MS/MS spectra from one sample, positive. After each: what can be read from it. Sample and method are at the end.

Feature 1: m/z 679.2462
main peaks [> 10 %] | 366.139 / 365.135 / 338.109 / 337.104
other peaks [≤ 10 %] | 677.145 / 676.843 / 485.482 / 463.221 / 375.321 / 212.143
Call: No confident formula. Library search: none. Retention time: 5.6 min.

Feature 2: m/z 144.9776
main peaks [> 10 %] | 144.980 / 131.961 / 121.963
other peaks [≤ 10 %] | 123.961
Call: Likely inorganic or metal-containing ion. Retention time: 5.7 min.

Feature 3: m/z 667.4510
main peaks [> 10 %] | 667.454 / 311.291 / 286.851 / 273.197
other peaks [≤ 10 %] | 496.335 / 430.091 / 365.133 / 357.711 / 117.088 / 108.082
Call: No confident formula. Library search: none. Retention time: 5.8 min.

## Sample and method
Acquired on: maXis
Run type: blank
Project: DrugMetabolism
MassIVE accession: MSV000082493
